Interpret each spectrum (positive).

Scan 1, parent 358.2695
# STRONG (15-100%)
114.0912 [C6H12NO+], 228.1593 [C12H22NO3+], 245.1858 [C12H25N2O3+], 341.2433 [C18H33N2O4+ (NH3 lost)], 358.2698 [precursor]
# WEAK (0-15%)
79.0543, 96.0807 [C6H10N+], 97.0647, 113.1072 [C6H13N2+], 115.0752, 132.1018 [C6H14NO2+], 209.1647 [C12H21N2O+], 210.1485, 226.1914, 227.1752 [C12H23N2O2+], 322.2487 [C18H32N3O2+ (2 H2O lost)], 340.2593 [C18H34N3O3+ (H2O lost)]
Interpretation: [M+H]+ of C18H35N3O4, probably 6-[6-(6-aminohexanoylamino)hexanoylamino]hexanoic acid, NCCCCCC(=O)NCCCCCC(=O)NCCCCCC(=O)O. Estimated probability 0.71. Retention 2.6 min.
Candidates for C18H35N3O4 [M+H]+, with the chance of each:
  71% 6-[6-(6-aminohexanoylamino)hexanoylamino]hexanoic acid, NCCCCCC(=O)NCCCCCC(=O)NCCCCCC(=O)O
  29% none of these

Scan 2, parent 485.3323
# STRONG (15-100%)
114.0913 [C6H12NO+], 227.1753 [C12H23N2O2+], 372.2491 [C18H34N3O5+], 485.3332 [precursor]
# WEAK (0-15%)
96.0807 [C6H10N+], 111.0440 [C6H7O2+], 113.1072 [C6H13N2+], 126.0912 [C7H12NO+], 131.1179 [C6H15N2O+], 146.0810 [C6H12NO3+], 206.1175 [C12H16NO2+], 209.1647 [C12H21N2O+], 224.1282 [C12H18NO3+], 226.1913 [C12H24N3O+], 228.1593 [C12H22NO3+], 241.1546 [C12H21N2O3+], 242.1385 [C12H20NO4+], 244.2018 [C12H26N3O2+], 259.1651 [C12H23N2O4+], 322.2487 [C18H32N3O2+], 337.2124, 339.2757 [C18H35N4O2+], 340.2593 [C18H34N3O3+], 354.2388 [C18H32N3O4+], 355.2224 [C18H31N2O5+], 357.2858 [C18H37N4O3+], 467.3226 [C24H43N4O5+ (H2O lost)], 468.3068 [C24H42N3O6+ (NH3 lost)]
Interpretation: C24H45N4O6+; most likely C24H44N4O6 as [M+H]+. No structure assigned. Estimated probability 0.84. Retention 2.6 min.

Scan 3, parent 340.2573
# STRONG (15-100%)
96.0807 [C6H10N+], 113.1072 [C6H13N2+], 114.0913 [C6H12NO+], 209.1648 [C12H21N2O+], 210.1125 [C11H16NO3+], 227.1753 [C12H23N2O2+], 322.2487 [C18H32N3O2+ (H2O lost)]
# WEAK (0-15%)
79.0543 [C6H7+], 97.0284, 97.0647, 97.0838, 115.0760, 115.0947, 131.1179 [C6H15N2O+], 132.1021, 164.1068, 181.1331, 182.1174 [C10H16NO2+], 192.1019, 208.1810, 209.1287, 210.1465, 210.1678, 226.1915 [C12H24N3O+], 228.1590 [C12H22NO3+], 228.1793, 322.1286, 323.1960
Interpretation: C18H34N3O3+; most likely C18H33N3O3 as [M+H]+. No structure assigned. Estimated probability 0.86. Retention 2.7 min.
Candidates, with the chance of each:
  52% O=C1CCCCCNC(=O)CCCCCNC(=O)CCCCCN1 as [M+H]+
  4% 6-[6-(6-aminohexanoylamino)hexanoylamino]hexanoic acid, NCCCCCC(=O)NCCCCCC(=O)NCCCCCC(=O)O as [M+H-H2O]+
  44% none of these

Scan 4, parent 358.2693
# STRONG (15-100%)
114.0913 [C6H12NO+], 227.1753 [C12H23N2O2+], 228.1593 [C12H22NO3+], 245.1858 [C12H25N2O3+], 341.2432 [C18H33N2O4+ (NH3 lost)], 358.2700 [precursor]
# WEAK (0-15%)
79.0543, 96.0807 [C6H10N+], 97.0647, 100.0756, 113.1072, 114.0556, 115.0752, 131.1178 [C6H15N2O+], 132.1018 [C6H14NO2+], 209.1647 [C12H21N2O+], 210.1124, 210.1483, 214.1436, 226.1914, 228.1223, 244.2017, 322.2485 [C18H32N3O2+ (2 H2O lost)], 340.2221, 340.2596 [C18H34N3O3+ (H2O lost)], 341.2075
Interpretation: [M+H]+ of C18H35N3O4, probably 6-[6-(6-aminohexanoylamino)hexanoylamino]hexanoic acid, NCCCCCC(=O)NCCCCCC(=O)NCCCCCC(=O)O. Estimated probability 0.71. Retention 2.7 min.
Candidates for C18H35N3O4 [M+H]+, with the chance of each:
  71% 6-[6-(6-aminohexanoylamino)hexanoylamino]hexanoic acid, NCCCCCC(=O)NCCCCCC(=O)NCCCCCC(=O)O
  29% none of these

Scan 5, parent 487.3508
# STRONG (15-100%)
114.0913 [C6H12NO+], 228.1594 [C12H22NO3+], 245.1858 [C12H25N2O3+], 341.2434 [C18H33N2O4+], 358.2700 [C18H36N3O4+], 469.3402 [C24H45N4O5+ (H2O lost)], 487.3491 [precursor]
# WEAK (0-15%)
84.0808, 95.0489, 96.0807 [C6H10N+], 112.0756 [C6H10NO+], 113.1074 [C6H13N2+], 115.0752, 132.1019 [C6H14NO2+], 207.1497, 209.1646 [C12H21N2O+], 225.1594, 227.1752 [C12H23N2O2+], 322.2484, 338.2442, 340.2594 [C18H34N3O3+], 357.2871, 374.2641, 400.2796 [C20H38N3O5+ (C4H9NO lost)], 440.3114 [C23H42N3O5+ (CH5NO lost)], 451.3375, 452.3177, 470.3251
Interpretation: C24H47N4O6+; most likely C24H46N4O6 as [M+H]+. No structure assigned. Estimated probability 0.89. Retention 2.8 min.

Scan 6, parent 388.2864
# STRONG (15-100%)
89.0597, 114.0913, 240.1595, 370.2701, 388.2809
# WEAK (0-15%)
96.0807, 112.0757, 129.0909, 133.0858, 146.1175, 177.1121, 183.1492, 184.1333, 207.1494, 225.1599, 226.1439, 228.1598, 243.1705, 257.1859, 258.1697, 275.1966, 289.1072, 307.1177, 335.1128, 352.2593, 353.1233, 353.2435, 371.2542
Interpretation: Low-mass fragments fit 146.1175 C7H16NO2+, 129.0909 C7H13O2+, 114.0913 C6H12NO+, 112.0757 C6H10NO+, 96.0807 C6H10N+, 89.0597 C4H9O2+. Possible markers: 89.0597 (polyethylene glycol unit). Formula: undetermined. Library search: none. Retention 2.8 min.

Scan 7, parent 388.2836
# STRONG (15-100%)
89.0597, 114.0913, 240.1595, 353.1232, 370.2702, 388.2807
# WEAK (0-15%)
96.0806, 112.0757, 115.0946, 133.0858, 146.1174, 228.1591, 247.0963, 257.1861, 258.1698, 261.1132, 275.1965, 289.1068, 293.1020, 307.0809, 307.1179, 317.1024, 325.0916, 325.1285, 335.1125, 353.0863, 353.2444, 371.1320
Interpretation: Low-mass fragments fit 133.0858 C6H13O3+, 114.0913 C6H12NO+, 112.0757 C6H10NO+, 96.0806 C6H10N+, 89.0597 C4H9O2+. Possible markers: 133.0858 (polyethylene glycol unit), 89.0597 (polyethylene glycol unit). Formula: undetermined. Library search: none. Retention 2.8 min.

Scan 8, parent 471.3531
# STRONG (15-100%)
114.0913 [C6H12NO+], 228.1594 [C12H22NO3+], 358.2698 [C18H36N3O4+], 471.3540 [precursor]
# WEAK (0-15%)
79.0543, 96.0807 [C6H10N+], 113.1072 [C6H13N2+], 115.0754, 132.1018 [C6H14NO2+], 209.1647 [C12H21N2O+], 210.1488, 226.1914 [C12H24N3O+], 227.1753 [C12H23N2O2+], 245.1859 [C12H25N2O3+], 322.2489 [C18H32N3O2+], 340.2593 [C18H34N3O3+], 341.2434 [C18H33N2O4+], 435.3326, 453.3433 [C24H45N4O4+ (H2O lost)], 454.3270 [C24H44N3O5+ (NH3 lost)]
Interpretation: [M+H]+ of C24H46N4O5, probably NCCCCCC(=O)NCCCCCC(=O)NCCCCCC(=O)NCCCCCC(=O)O. Likely class: Fatty Acyls. Estimated probability 0.77. Retention 2.9 min.
Candidates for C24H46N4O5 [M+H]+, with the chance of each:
  77% NCCCCCC(=O)NCCCCCC(=O)NCCCCCC(=O)NCCCCCC(=O)O
  23% none of these

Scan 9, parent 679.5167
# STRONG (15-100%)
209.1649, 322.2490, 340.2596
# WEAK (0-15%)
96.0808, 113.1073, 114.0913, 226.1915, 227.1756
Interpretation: Possibly a dimer of the ion at 340.2596. Low-mass fragments fit 114.0913 C6H12NO+, 96.0808 C6H10N+. Formula: undetermined. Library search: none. Retention 2.9 min.

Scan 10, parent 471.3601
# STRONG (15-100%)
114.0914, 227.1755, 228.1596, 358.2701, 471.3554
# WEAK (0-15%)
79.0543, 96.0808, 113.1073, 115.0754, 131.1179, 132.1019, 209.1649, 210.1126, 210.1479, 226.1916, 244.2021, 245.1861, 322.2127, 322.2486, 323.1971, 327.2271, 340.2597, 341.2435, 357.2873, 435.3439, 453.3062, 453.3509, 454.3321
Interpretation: Low-mass fragments fit 132.1019 C6H14NO2+, 114.0914 C6H12NO+, 113.1073 C6H13N2+, 96.0808 C6H10N+. Formula candidates: C29H47N2O3+ (71% of fragment height); C26H51N2O3S+ (78% of fragment height). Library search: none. Retention 3.0 min.

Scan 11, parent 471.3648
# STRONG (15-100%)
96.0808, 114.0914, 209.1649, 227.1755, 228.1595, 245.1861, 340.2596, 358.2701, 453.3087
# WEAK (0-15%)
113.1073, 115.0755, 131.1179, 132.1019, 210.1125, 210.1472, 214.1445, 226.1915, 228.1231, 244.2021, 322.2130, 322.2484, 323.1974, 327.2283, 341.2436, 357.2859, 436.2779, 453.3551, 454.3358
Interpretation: Low-mass fragments fit 114.0914 C6H12NO+, 113.1073 C6H13N2+, 96.0808 C6H10N+. Formula candidates: C23H47N6O4+ (92% of fragment height). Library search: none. Retention 3.0 min.

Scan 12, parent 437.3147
# STRONG (15-100%)
114.0914 [C6H12NO+], 152.1071 [C9H14NO+], 176.1070 [C11H14NO+], 194.1176 [C11H16NO2+], 227.1756 [C12H23N2O2+], 228.1595 [C12H22NO3+], 437.3126 [precursor]
# WEAK (0-15%)
79.0545, 96.0807 [C6H10N+], 97.0647, 98.0600 [C5H8NO+], 110.0601 [C6H8NO+], 112.0757, 113.1072, 131.1179 [C6H15N2O+], 151.1229, 166.1226 [C10H16NO+], 193.1337 [C11H17N2O+], 208.1332, 225.1599 [C12H21N2O2+], 226.1916 [C12H24N3O+], 244.2022 [C12H26N3O2+], 306.2176 [C17H28N3O2+], 307.2018 [C17H27N2O3+], 373.1276, 419.1329, 419.3021 [C23H39N4O3+ (H2O lost)], 420.2855 [C23H38N3O4+ (NH3 lost)]
Interpretation: C23H41N4O4+; most likely C23H40N4O4 as [M+H]+. No structure assigned. Estimated probability 0.75. Retention 3.0 min.

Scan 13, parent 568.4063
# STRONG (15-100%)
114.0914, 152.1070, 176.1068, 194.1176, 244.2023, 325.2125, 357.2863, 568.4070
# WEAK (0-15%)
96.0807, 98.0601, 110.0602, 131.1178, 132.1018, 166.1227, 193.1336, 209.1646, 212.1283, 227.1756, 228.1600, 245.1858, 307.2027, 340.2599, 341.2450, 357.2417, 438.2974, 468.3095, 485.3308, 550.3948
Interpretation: Low-mass fragments fit 152.1070 C9H14NO+, 114.0914 C6H12NO+. Formula: undetermined. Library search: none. Retention 3.0 min.

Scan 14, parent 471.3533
# STRONG (15-100%)
114.0913 [C6H12NO+], 228.1594 [C12H22NO3+], 358.2698 [C18H36N3O4+], 471.3539 [precursor]
# WEAK (0-15%)
79.0544, 96.0807 [C6H10N+], 100.0756 [C5H10NO+], 113.1072 [C6H13N2+], 115.0753 [C6H11O2+], 132.1018 [C6H14NO2+], 195.1490, 209.1647 [C12H21N2O+], 210.1487, 213.1596 [C11H21N2O2+], 226.1913 [C12H24N3O+], 227.1753 [C12H23N2O2+], 245.1859 [C12H25N2O3+], 308.2336, 322.2487 [C18H32N3O2+], 326.2434, 340.2594 [C18H34N3O3+], 341.2433 [C18H33N2O4+], 421.3150, 439.3275 [C23H43N4O4+ (CH4O lost)], 453.3438 [C24H45N4O4+ (H2O lost)], 454.3273 [C24H44N3O5+ (NH3 lost)]
Interpretation: [M+H]+ of C24H46N4O5, probably NCCCCCC(=O)NCCCCCC(=O)NCCCCCC(=O)NCCCCCC(=O)O. Likely class: Fatty Acyls. Estimated probability 0.77. Retention 3.1 min.
Candidates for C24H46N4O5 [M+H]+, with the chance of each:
  77% NCCCCCC(=O)NCCCCCC(=O)NCCCCCC(=O)NCCCCCC(=O)O
  23% none of these

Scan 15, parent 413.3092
# STRONG (15-100%)
114.0913 [C6H12NO+], 227.1753 [C12H23N2O2+], 413.3121 [precursor]
# WEAK (0-15%)
96.0807, 113.1073, 115.0753, 131.1178 [C6H15N2O+], 169.1334, 170.1174, 209.1647, 226.1913 [C12H24N3O+], 228.1594 [C12H22NO3+], 244.2019 [C12H26N3O2+], 282.2172, 283.2014, 322.2494, 339.2752 [C18H35N4O2+ (C3H6O2 lost)], 340.2592 [C18H34N3O3+ (C3H7NO lost)], 341.2434 [C18H33N2O4+ (C3H8N2 lost)], 357.2856, 395.3015 [C21H39N4O3+ (H2O lost)], 396.2855 [C21H38N3O4+ (NH3 lost)]
Interpretation: Best ion formula, uncertain: C21H41N4O4+. Estimated probability 0.70. Retention 3.1 min.

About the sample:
Source given for the study: environmental samples
MS platform: Q Exactive
Sample: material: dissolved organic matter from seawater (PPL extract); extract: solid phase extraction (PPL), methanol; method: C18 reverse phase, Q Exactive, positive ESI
Study: Lab ETNP 2017 and 2018
